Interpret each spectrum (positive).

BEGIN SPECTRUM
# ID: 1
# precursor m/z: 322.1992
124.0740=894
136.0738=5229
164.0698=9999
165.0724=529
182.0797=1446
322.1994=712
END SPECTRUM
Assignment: Formula candidates: C16H29NNaO4+ (score 0.08, explains 91%). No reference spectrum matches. RT = 3.1 min

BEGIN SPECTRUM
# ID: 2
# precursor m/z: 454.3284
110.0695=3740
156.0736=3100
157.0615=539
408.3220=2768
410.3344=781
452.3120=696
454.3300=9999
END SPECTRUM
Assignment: Precursor loses CO2 to 410.3344, CH2O2 to 408.3220. No confident formula. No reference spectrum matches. RT = 4.6 min

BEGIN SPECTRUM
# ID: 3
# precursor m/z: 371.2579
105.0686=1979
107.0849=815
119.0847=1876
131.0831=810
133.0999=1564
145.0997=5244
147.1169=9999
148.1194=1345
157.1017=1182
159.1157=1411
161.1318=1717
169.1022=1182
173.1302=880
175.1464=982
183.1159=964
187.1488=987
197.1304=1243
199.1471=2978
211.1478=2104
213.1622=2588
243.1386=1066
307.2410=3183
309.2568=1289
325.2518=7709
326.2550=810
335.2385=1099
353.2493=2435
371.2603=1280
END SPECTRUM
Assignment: The ion is C24H35O3+. Likely class: Steroids and steroid derivatives. (p = 1.00). RT = 5.7 min.
Assigned peaks: 105.0686: C8H9+; 107.0849: C8H11+; 119.0847: C9H11+; 133.0999: C10H13+; 145.0997: C11H13+; 159.1157: C12H15+; 161.1318: C12H17+; 173.1302: C13H17+ (C11H18O3 lost); 175.1464: C13H19+ (C11H16O3 lost); 183.1159: C14H15+ (C10H20O3 lost); 197.1304: C15H17+ (C9H18O3 lost); 199.1471: C15H19+ (C9H16O3 lost); 213.1622: C16H21+ (C8H14O3 lost); 307.2410: C23H31+ (CH2O2 + H2O lost); 309.2568: C23H33+ (CH2O3 lost); 325.2518: C23H33O+ (CH2O2 lost)

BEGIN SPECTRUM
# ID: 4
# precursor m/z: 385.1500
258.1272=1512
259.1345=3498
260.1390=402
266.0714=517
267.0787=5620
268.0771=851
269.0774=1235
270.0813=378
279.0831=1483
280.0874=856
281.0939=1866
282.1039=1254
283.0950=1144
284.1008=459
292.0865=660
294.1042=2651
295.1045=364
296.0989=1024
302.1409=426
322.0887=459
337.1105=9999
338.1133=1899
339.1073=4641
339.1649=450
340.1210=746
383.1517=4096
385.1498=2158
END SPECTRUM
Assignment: Precursor loses C2H6O to 339.1073. Formula candidates: C20H22FN4OS+ (score 0.90, explains 75%). Top candidate: [M+H]+ of C20H21FN4OS. Under C20H22FN4OS+: assigned ions: 337.1105 C18H17N4OS+, 279.0831 C18H15OS+, 269.0774 C17H14FS+, 268.0771 C16H14NOS+, 259.1345 C14H16FN4+. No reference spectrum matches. RT = 4.9 min

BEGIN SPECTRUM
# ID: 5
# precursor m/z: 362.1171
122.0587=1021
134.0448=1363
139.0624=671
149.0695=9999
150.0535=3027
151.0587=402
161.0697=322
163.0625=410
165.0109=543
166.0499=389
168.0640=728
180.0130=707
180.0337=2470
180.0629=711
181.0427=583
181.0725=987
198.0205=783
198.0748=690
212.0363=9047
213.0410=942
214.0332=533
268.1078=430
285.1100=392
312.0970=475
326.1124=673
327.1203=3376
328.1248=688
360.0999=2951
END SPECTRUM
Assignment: C17H20N3O4S+; most likely C17H19N3O4S as [M+H]+. No structure assigned. (p = 0.78). RT = 3.1 min.
Ranked candidates for C17H19N3O4S [M+H]+: 5-hydroxyomeprazole, COc1ccc2nc([S+]([O-])Cc3ncc(CO)c(OC)c3C)[nH]c2c1 0.14; not listed 0.86
Assigned peaks: 122.0587: C7H8NO+; 134.0448: C4H8NO4+; 149.0695: C8H9N2O+; 150.0535: C8H8NO2+; 165.0109: C7H5N2OS+ (C10H15NO3 lost); 168.0640: C8H10NO3+ (C9H10N2OS lost); 180.0337: C8H8N2OS+•; 181.0427: C8H9N2OS+ (C9H11NO3 lost); 198.0205: C8H8NO3S+ (C9H12N2O lost); 198.0748: C9H12NO4+ (C8H8N2S lost); 212.0363: C9H10NO3S+ (C8H10N2O lost); 312.0970: C16H14N3O4+ (CH6S lost); 326.1124: C17H16N3O4+ (H4S lost); 327.1203: C17H17N3O4+•

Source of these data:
Source: Homo sapiens
Instrument: impact
Sample: clinical group: Crohn's disease; material: feces; treatment: surgery (ileocolonic resection or colectomy)
Data set: SEED Grants - IBD Fecal
Tags: GNPS, IBD, Fecal, Metabolomics
